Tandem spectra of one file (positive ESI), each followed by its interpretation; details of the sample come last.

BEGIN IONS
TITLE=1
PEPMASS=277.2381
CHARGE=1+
57.070 20 C4H9+
71.086 39 C5H11+
85.101 20 C6H13+
89.060 100
107.071 4 C4H11O3+
133.086 20
151.097 33 C6H15O4+
213.923 9
216.129 3
225.133 12
END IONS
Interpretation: Tentatively 2-[2-(2-nonoxyethoxy)ethoxy]ethanol, CCCCCCCCCOCCOCCOCCO (C15H32O4, [M+H]+). Likely class: Organooxygen compounds. RT = 8.3 min.
Chance of each structure for C15H32O4 [M+H]+: 2-[2-(2-nonoxyethoxy)ethoxy]ethanol, CCCCCCCCCOCCOCCOCCO (63%) | other (37%)

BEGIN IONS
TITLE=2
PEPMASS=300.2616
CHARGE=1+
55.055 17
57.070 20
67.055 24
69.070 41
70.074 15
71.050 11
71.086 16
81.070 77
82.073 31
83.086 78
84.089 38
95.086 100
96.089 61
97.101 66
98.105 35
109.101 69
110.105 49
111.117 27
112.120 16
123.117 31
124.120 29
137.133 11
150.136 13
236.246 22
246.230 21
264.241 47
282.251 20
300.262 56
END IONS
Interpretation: Composition C18H35O3+; not identified further. The selected precursor is its M+1 isotope peak. RT = 9.6 min

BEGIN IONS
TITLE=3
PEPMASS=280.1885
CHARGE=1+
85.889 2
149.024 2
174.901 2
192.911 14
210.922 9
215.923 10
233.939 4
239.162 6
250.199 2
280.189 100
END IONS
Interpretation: Composition C14H27NNaO3+; not identified further. Another ion of the same compound would help confirm this. RT = 7.3 min

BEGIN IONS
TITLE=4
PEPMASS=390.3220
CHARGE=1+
57.071 10 C4H9+
67.055 5 C5H7+
69.070 8 C5H9+
71.086 12 C5H11+
81.070 19 C6H9+
83.086 13 C6H11+
85.101 6 C6H13+
93.070 5 C7H9+
95.086 19 C7H11+
97.101 18 C7H13+
109.102 14 C8H13+
111.117 7 C8H15+
121.101 3
123.117 5 C9H15+
125.133 3
133.101 6 C10H13+
137.133 7 C10H17+
155.143 13 C10H19O+
161.133 3
175.148 4 C13H19+
235.242 4
245.227 10 C18H29+
253.253 5 C17H33O+
263.238 8 C18H31O+
281.248 8 C18H33O2+
299.259 19 C18H35O3+
300.063 4
355.285 100 C21H39O4+
END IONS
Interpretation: Probably MG 18:1;O, C21H40O5, as [M+NH4]+. RT = 9.5 min

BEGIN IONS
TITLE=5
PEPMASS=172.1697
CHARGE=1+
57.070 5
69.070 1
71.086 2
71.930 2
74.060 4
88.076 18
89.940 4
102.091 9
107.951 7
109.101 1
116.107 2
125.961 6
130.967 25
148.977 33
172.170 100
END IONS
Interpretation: Likely formula C10H21NO ([M+H]+, ion C10H22NO+). RT = 7.0 min

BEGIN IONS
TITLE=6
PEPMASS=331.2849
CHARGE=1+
55.055 27 C4H7+
57.070 42 C4H9+
67.055 38 C5H7+
69.070 88 C5H9+
71.086 41 C5H11+
81.070 87 C6H9+
83.086 100 C6H11+
95.086 91 C7H11+
97.101 73 C7H13+
107.086 30 C8H11+
109.101 71 C8H13+
111.117 41 C8H15+
119.085 34 C9H11+
121.101 32 C9H13+
123.117 31 C9H15+
133.101 34 C10H13+
135.117 21 C10H15+
137.097 18 C9H13O+
147.117 25 C11H15+
149.133 26 C11H17+
151.112 22 C10H15O+
161.133 26 C12H17+
163.149 22 C12H19+
165.128 23 C11H17O+
175.149 19 C13H19+
245.227 92 C18H29+
263.237 71 C18H31O+
281.249 26 C18H33O2+
END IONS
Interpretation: [M+H]+ of C19H38O4; a weak lead is methyl 10,18-dihydroxyoctadecanoate, COC(=O)CCCCCCCCC(O)CCCCCCCCO or something close to it. Likely class: Fatty Acyls. RT = 9.4 min.
Chance of each structure for C19H38O4 [M+H]+: methyl 9,18-dihydroxyoctadecanoate, COC(=O)CCCCCCCC(O)CCCCCCCCCO (18%) | methyl 10,18-dihydroxyoctadecanoate, COC(=O)CCCCCCCCC(O)CCCCCCCCO (16%) | methyl 9,10-dihydroxyoctadecanoate, CCCCCCCCC(O)C(O)CCCCCCCC(=O)OC (4%) | other (62%)

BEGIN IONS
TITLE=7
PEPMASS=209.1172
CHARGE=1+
83.049 11 C5H7O+
84.960 74
85.963 13
93.070 6 C7H9+
102.970 16
107.086 10 C8H11+
109.065 11 C7H9O+
117.960 11
120.981 6
121.101 13 C9H13+
123.081 6 C8H11O+
125.986 13
126.956 6
126.990 6
135.080 11 C9H11O+
135.117 6 C10H15+
143.997 17
145.000 8
145.101 7 C11H13+
149.060 6 C9H9O2+
149.096 56 C10H13O+
151.112 6 C10H15O+
163.112 43 C11H15O+
167.107 9 C10H15O2+
181.086 13 C10H13O3+
191.107 18 C12H15O2+
191.143 6
209.117 100 precursor
END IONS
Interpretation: Composition C12H17O3+; not identified further. RT = 4.9 min

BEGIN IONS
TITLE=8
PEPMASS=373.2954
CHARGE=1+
55.055 11 C4H7+
57.070 36 C4H9+
67.055 20 C5H7+
69.070 32 C5H9+
71.086 28 C5H11+
81.070 45 C6H9+
83.086 44 C6H11+
85.101 19 C6H13+
95.086 38 C7H11+
97.101 46 C7H13+
107.086 11 C8H11+
109.101 28 C8H13+
111.117 21 C8H15+
113.096 12 C7H13O+
121.101 12 C9H13+
123.117 22 C9H15+
127.112 9 C8H15O+
133.101 9 C10H13+
135.118 13 C10H15+
141.128 14 C9H17O+
149.133 10 C11H17+
161.133 11 C12H17+
245.227 16 C18H29+
253.254 11
263.238 26 C18H31O+
281.248 11 C18H33O2+
299.259 46 C18H35O3+
355.285 100 C21H39O4+
END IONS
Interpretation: Probably MG 18:1;O, C21H40O5, as [M+H]+. RT = 9.4 min

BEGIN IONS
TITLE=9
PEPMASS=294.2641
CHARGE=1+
57.070 19 C4H9+
71.086 32 C5H11+
85.101 23 C6H13+
89.060 100
107.071 6 C4H11O3+
133.086 31
151.097 80 C6H15O4+
215.201 4
277.238 35 C15H33O4+
END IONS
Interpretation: Tentatively 2-[2-(2-nonoxyethoxy)ethoxy]ethanol, CCCCCCCCCOCCOCCOCCO (C15H32O4, [M+NH4]+). Likely class: Organooxygen compounds. RT = 8.2 min.
Chance of each structure for C15H32O4 [M+NH4]+: 2-[2-(2-nonoxyethoxy)ethoxy]ethanol, CCCCCCCCCOCCOCCOCCO (52%) | 2-[2-[2-(7-methyloctoxy)ethoxy]ethoxy]ethanol, CC(C)CCCCCCOCCOCCOCCO (3%) | other (45%)

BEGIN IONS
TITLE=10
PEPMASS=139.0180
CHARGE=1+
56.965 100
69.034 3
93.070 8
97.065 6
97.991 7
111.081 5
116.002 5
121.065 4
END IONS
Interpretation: Probably not a sample metabolite as such: calcium adduct ion, CaC4H7N2O+. RT = 1.7 min

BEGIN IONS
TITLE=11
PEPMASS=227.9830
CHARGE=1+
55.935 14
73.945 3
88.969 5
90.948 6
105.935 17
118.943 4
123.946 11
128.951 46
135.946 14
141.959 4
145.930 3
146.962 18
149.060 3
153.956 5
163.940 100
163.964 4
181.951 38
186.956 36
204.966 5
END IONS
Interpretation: Likely inorganic or metal-containing ion. RT = 3.4 min

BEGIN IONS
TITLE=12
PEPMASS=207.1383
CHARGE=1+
57.034 4 C3H5O+
57.070 44 C4H9+
73.065 4 C4H9O+
85.065 10 C5H9O+
95.049 7 C6H7O+
107.049 6 C7H7O+
115.964 24
121.065 12 C8H9O+
123.044 7 C7H7O2+
123.080 6 C8H11O+
133.065 4 C9H9O+
133.102 3 C10H13+
133.975 3
135.081 11 C9H11O+
142.979 3
147.080 5 C10H11O+
147.117 4 C11H15+
149.096 17 C10H13O+
151.076 20 C9H11O2+
161.096 16 C11H13O+
161.133 4 C12H17+
163.112 7 C11H15O+
165.091 8 C10H13O2+
166.086 4
179.107 5 C11H15O2+
189.091 5
189.127 9 C13H17O+
207.138 100 precursor
END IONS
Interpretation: Likely formula C13H18O2 ([M+H]+, ion C13H19O2+). RT = 5.1 min

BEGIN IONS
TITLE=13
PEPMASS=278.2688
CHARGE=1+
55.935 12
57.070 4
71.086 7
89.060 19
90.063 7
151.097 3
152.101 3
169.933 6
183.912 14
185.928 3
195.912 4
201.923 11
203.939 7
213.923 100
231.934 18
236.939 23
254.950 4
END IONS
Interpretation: Small ions: 71.086 C5H11+. RT = 8.3 min

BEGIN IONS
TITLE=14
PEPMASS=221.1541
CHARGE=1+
55.055 2 C4H7+
57.070 6 C4H9+
71.086 12 C5H11+
81.070 23 C6H9+
95.049 2 C6H7O+
99.080 3 C6H11O+
107.049 4 C7H7O+
121.066 2 C8H9O+
123.045 4 C7H7O2+
123.080 4 C8H11O+
133.065 7 C9H9O+
135.081 6 C9H11O+
137.060 5 C8H9O2+
147.081 12 C10H11O+
147.116 2 C11H15+
149.096 5 C10H13O+
151.076 14 C9H11O2+
156.970 2
161.097 9 C11H13O+
165.091 11 C10H13O2+
174.986 3
175.029 2
175.112 9 C12H15O+
179.106 3 C11H15O2+
193.123 2 C12H17O2+
198.000 2
203.144 8 C14H19O+
221.154 100 precursor
END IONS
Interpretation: [M+H]+ of C14H20O2, probably 1-(4-ethoxyphenyl)-4-methylpentan-1-one, CCOc1ccc(C(=O)CCC(C)C)cc1. RT = 9.1 min.
Chance of each structure for C14H20O2 [M+H]+: 1-(4-ethoxyphenyl)-4-methylpentan-1-one, CCOc1ccc(C(=O)CCC(C)C)cc1 (73%) | other (27%)

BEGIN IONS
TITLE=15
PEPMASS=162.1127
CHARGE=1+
60.081 16 C3H10N+
84.960 26
85.029 4 C4H5O2+
102.091 5 C5H12NO+
102.970 6
103.039 20 C4H7O3+
119.018 1
120.081 1
120.981 2
125.986 2
134.060 1
143.997 3
162.113 100 precursor
END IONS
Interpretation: Composition C7H16NO3+; not identified further. Likely class: Organonitrogen compounds. RT = 0.8 min

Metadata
Organism or sample type: Mus musculus
Instrument: Q Exactive
Preparation in this study: Microflow LC on a Q Exactive.
Study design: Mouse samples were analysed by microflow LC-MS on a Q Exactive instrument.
Method: microflow LC, Q Exactive
Data set: 07192021 samples QE data
Tags: mouse
